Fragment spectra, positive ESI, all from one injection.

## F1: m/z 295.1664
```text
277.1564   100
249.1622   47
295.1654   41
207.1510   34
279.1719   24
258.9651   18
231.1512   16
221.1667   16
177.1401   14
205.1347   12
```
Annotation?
Precursor loses H2O to 277.1564, CH2O2 to 249.1622, CH2O2 + H2O to 231.1512, C2H2O3 to 221.1667. C15H23N2O4+; most likely C15H22N2O4 as [M+H]+. No structure assigned. Confidence 0.79. RT = 2.8 min

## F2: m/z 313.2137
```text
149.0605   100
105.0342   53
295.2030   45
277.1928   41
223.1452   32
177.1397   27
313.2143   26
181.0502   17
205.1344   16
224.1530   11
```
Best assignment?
Precursor loses H2O to 295.2030, 2 H2O to 277.1928. Best ion formula, uncertain: C16H29N2O4+. Confidence 0.66. RT = 2.8 min.
Ranked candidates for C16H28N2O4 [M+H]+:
3-[3,5,6-tris(3-hydroxypropyl)pyrazin-2-yl]propan-1-ol, OCCCc1nc(CCCO)c(CCCO)nc1CCCO 0.24
2-[5-(3,4-dihydroxyhexan-2-yl)pyrazin-2-yl]hexane-3,4-diol, CCC(O)C(O)C(C)c1cnc(C(C)C(O)C(O)CC)cn1 0.16
3-[3,5,6-tris(3-hydroxypropyl)pyridazin-4-yl]propan-1-ol, OCCCc1nnc(CCCO)c(CCCO)c1CCCO 0.05
1-[3,5,6-tris(1-hydroxypropyl)pyridazin-4-yl]propan-1-ol, CCC(O)c1nnc(C(O)CC)c(C(O)CC)c1C(O)CC 0.05
not listed 0.50

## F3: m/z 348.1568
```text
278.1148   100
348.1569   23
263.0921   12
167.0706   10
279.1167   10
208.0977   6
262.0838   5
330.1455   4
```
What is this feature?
Best ion formula, uncertain: C17H22N3O5+. Confidence 0.67. RT = 2.9 min

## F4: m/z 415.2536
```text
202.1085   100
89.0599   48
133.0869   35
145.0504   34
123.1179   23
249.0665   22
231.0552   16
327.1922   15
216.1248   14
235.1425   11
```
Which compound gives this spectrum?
Best ion formula, uncertain: C18H39O10+. Some main peaks are unassigned, so the spectrum may be mixed. RT = 3.0 min

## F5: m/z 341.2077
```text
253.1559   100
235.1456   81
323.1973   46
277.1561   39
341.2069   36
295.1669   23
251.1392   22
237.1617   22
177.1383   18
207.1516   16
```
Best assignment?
Precursor loses H2O to 323.1973, C2H6O to 295.1669. Best ion formula, uncertain: C17H29N2O5+. Confidence 0.79. RT = 3.0 min

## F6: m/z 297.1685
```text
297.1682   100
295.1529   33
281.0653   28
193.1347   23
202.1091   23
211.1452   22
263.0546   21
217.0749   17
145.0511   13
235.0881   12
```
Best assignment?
Unassigned. RT = 3.1 min

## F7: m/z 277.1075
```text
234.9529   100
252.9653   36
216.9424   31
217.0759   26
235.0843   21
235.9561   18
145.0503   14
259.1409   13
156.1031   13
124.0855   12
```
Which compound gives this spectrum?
Best ion formula, uncertain: C15H17O5+. This scan alone may not settle the call. Some main peaks are unassigned, so the spectrum may be mixed. RT = 3.1 min

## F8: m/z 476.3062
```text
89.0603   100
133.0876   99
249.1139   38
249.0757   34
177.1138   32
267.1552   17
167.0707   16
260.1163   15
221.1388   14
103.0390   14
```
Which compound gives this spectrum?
[M+NH4]+ of C20H42O11, probably decaethylene glycol, OCCOCCOCCOCCOCCOCCOCCOCCOCCOCCO. Likely class: Organooxygen compounds. Confidence 0.83. RT = 3.1 min.
Ranked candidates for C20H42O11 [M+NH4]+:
decaethylene glycol, OCCOCCOCCOCCOCCOCCOCCOCCOCCOCCO 0.83
COC(COCCOCCOCCOCCOCCOCCOCCOCCO)OC 0.05
not listed 0.12

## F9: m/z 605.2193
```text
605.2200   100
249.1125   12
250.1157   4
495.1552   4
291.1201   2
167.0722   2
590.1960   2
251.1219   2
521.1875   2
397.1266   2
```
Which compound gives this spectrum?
Tentatively COc1cc(C2c3c(cc(OC)c(OC)c3O)CC(CO)C2COC2OC(CO)C(O)C(O)C2O)cc(OC)c1O or a related isomer (C28H38O13, [M+Na]+). Confidence 0.52. RT = 3.1 min.
Ranked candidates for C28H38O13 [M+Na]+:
Lyoniresinol 9'-glucoside, COc1cc(C2c3c(cc(OC)c(O)c3OC)CC(CO)C2COC2OC(CO)C(O)C(O)C2O)cc(OC)c1O 0.30
Lyoniresinol 9-glucoside, COc1cc(C2c3c(cc(OC)c(O)c3OC)CC(COC3OC(CO)C(O)C(O)C3O)C2CO)cc(OC)c1O 0.13
COc1cc(C2c3c(cc(OC)c(OC)c3O)CC(CO)C2COC2OC(CO)C(O)C(O)C2O)cc(OC)c1O 0.08
COc1cc(C2c3cc(OC)c(OC4OC(CO)C(O)C(O)C4O)c(OC)c3CC(CO)C2CO)cc(OC)c1O 0.08
not listed 0.41

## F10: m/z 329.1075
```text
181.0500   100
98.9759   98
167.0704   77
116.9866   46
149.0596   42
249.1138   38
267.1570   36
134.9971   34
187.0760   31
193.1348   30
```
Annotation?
Formula candidates: C16H17N4O2S+ (score 0.40, explains 79%). RT = 3.1 min

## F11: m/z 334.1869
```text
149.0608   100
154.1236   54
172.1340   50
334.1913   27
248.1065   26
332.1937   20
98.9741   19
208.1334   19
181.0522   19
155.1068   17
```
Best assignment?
Precursor loses C6H10O5 to 172.1340, C6H12O6 to 154.1236. Formula candidates: C15H28NO7+ (score 0.53, explains 79%). RT = 3.2 min

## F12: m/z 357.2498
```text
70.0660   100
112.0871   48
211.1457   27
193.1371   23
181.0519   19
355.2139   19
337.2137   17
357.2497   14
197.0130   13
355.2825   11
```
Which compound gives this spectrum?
By mass alone: 70.0660 C4H8N+. Commonly read as 70.0660 (proline immonium), though other structures fit. Formula candidates: C17H33N4O4+ (score 0.09, explains 51%). RT = 3.2 min

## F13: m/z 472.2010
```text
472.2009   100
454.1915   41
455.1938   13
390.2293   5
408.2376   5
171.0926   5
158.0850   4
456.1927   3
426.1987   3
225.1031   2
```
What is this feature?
Precursor loses H2O to 454.1915. Formula candidates: C22H36NO6P2+ (score 0.25, explains 92%). RT = 3.2 min

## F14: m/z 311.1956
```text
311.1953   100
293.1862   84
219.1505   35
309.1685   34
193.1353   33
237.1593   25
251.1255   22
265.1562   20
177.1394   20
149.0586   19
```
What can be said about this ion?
Precursor loses H2O to 293.1862, C2H6O to 265.1562. Best ion formula, uncertain: C16H27N2O4+. This scan alone may not settle the call. Confidence 0.81. RT = 3.2 min

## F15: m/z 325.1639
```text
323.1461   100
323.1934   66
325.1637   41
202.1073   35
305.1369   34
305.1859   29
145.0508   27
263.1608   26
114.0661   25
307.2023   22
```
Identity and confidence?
Best ion formula, uncertain: C15H26NaO6+. Another ion of the same compound would help confirm this. RT = 3.3 min

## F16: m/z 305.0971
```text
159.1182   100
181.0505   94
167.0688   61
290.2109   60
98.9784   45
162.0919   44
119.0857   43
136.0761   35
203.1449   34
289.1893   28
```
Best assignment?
Formula candidates: C15H17N2O3S+ (score 0.12, explains 64%). RT = 3.3 min

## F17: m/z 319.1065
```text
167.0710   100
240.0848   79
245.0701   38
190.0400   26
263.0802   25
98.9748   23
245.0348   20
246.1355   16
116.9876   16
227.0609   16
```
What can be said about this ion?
Formula candidates: C12H20N2O6P+ (score 0.16, explains 92%). RT = 3.4 min

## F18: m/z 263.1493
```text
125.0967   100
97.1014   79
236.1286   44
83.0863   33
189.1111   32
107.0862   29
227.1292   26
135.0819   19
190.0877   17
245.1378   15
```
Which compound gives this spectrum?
Precursor loses H2O to 245.1378, 2 H2O to 227.1292, C6H12O6 to 83.0863. Tentatively the lipid MG 9:1;O2 (C12H22O6, [M+H]+). Confidence 0.58. RT = 3.4 min

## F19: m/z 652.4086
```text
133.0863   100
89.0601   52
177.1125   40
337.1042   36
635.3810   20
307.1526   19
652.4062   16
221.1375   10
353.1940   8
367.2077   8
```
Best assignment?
Precursor loses NH3 to 635.3810. Tentatively HO-PEG14-OH, OCCOCCOCCOCCOCCOCCOCCOCCOCCOCCOCCOCCOCCOCCO (C28H58O15, [M+NH4]+). This scan alone may not settle the call. Confidence 0.54. RT = 3.5 min.
Ranked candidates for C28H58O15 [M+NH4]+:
HO-PEG14-OH, OCCOCCOCCOCCOCCOCCOCCOCCOCCOCCOCCOCCOCCOCCO 0.54
not listed 0.46

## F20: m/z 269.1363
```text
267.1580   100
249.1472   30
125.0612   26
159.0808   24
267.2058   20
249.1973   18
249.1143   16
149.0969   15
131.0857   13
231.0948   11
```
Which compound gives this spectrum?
Best ion formula, uncertain: C12H22NaO5+. Another ion of the same compound would help confirm this. Some main peaks are unassigned, so the spectrum may be mixed. RT = 3.6 min

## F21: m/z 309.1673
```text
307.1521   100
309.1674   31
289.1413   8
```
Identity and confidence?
C15H26NaO5+; most likely C15H26O5 as [M+Na]+. No structure assigned. RT = 3.6 min

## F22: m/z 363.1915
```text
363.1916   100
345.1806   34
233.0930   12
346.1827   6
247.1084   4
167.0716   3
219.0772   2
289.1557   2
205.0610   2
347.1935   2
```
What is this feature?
Precursor loses H2O to 345.1806. Best ion formula, uncertain: C19H27N2O5+. Confidence 0.51. RT = 3.6 min

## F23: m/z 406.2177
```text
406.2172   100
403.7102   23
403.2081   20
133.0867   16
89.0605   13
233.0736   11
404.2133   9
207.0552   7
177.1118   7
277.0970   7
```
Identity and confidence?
By mass alone: 89.0605 C4H9O2+. Commonly read as 89.0605 (polyethylene glycol unit), though other structures fit. RT = 3.6 min

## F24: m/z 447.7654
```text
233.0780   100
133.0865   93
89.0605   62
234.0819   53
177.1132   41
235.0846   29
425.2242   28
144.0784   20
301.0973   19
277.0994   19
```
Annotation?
By mass alone: 89.0605 C4H9O2+. Commonly read as 89.0605 (polyethylene glycol unit), though other structures fit. RT = 3.8 min

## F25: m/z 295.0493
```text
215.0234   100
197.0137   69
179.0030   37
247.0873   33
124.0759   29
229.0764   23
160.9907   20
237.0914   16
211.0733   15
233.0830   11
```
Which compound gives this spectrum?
Reads as metal adduct ion. Confidence 0.59. RT = 3.8 min

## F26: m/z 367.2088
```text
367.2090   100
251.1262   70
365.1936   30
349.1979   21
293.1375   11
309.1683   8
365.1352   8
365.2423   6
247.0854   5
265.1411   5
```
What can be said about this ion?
Precursor loses H2O to 349.1979. Best ion formula, uncertain: C18H32NaO6+. Confidence 0.51. RT = 3.8 min

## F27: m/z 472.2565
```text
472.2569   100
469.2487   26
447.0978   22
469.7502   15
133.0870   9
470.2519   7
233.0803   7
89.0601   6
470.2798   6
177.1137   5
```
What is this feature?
By mass alone: 89.0601 C4H9O2+. Commonly read as 89.0601 (polyethylene glycol unit), though other structures fit. RT = 3.8 min

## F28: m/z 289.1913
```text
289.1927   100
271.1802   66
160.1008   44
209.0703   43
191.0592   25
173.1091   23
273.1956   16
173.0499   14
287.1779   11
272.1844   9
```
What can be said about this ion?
Precursor loses H2O to 271.1802. RT = 3.8 min

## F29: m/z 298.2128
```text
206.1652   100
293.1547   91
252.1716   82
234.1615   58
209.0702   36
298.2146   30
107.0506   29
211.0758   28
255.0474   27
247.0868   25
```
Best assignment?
Precursor loses C2H6O to 252.1716. RT = 3.9 min

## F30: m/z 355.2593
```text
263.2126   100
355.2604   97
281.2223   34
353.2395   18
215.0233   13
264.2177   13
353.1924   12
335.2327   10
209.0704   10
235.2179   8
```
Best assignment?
Best ion formula, uncertain: C19H35N2O4+. Confidence 0.62. RT = 3.9 min

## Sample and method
Source: Homo sapiens
Instrument: impact
Run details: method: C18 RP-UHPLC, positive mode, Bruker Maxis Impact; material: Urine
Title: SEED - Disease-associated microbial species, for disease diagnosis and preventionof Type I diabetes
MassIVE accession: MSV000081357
